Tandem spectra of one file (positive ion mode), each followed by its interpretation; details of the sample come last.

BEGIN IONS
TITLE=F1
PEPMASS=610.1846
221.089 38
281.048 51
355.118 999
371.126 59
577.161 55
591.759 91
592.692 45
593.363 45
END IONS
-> Reads as siloxane background ion. This scan alone may not settle the call. It comes off at 86.0 min.

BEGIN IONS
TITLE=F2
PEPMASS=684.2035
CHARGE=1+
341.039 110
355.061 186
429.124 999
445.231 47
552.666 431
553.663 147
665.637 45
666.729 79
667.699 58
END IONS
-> Reads as siloxane background ion. This scan alone may not settle the call. It comes off at 86.0 min.

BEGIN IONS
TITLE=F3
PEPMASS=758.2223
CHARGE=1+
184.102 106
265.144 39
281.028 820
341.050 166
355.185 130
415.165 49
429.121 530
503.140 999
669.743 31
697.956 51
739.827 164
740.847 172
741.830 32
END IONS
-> Reads as siloxane background ion. This scan alone may not settle the call. It comes off at 86.0 min.

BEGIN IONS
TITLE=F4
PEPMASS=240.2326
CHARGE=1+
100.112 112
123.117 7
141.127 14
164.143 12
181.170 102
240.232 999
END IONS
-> Ion formula probably C15H30NO+. It comes off at 86.1 min.
Peaks: m/z 240.232 C15H30NO+ (precursor) | m/z 141.127 C9H17O+ | m/z 123.117 C9H15+ | m/z 100.112 C6H14N+

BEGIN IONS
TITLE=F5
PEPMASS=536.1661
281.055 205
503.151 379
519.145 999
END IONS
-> Reads as siloxane background ion. This scan alone may not settle the call. It comes off at 86.1 min.

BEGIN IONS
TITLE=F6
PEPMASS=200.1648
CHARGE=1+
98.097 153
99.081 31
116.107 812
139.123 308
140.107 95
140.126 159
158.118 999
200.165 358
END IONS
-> Ion C11H22NO2+, likely [M+H]+ of C11H21NO2; structure open. It comes off at 86.2 min.
Peaks: m/z 200.165 C11H22NO2+ (precursor) | m/z 158.118 C8H16NO2+ | m/z 140.107 C8H14NO+ | m/z 116.107 C6H14NO+ | m/z 98.097 C6H12N+

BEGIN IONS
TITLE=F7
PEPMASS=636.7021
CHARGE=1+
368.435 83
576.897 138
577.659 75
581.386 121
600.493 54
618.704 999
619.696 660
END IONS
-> Ion formula probably C43H90NO+. It comes off at 86.3 min.

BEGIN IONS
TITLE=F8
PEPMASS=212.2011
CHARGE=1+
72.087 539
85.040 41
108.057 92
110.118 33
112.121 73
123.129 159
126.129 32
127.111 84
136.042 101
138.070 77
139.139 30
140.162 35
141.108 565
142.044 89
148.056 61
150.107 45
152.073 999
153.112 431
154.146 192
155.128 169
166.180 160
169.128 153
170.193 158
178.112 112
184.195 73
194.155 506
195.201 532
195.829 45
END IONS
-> Ion formula probably C13H26NO+. Some main peaks are unassigned, so the spectrum may be mixed. It comes off at 86.4 min.

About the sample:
Organism: Homo sapiens
MS platform: LTQ Orbitrap Velos
Preparation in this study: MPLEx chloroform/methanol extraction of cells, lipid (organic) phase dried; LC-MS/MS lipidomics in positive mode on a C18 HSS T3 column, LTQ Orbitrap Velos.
Material: primary lung fibroblasts
Treatment: mock infection (control)
Time: 0 h
Method: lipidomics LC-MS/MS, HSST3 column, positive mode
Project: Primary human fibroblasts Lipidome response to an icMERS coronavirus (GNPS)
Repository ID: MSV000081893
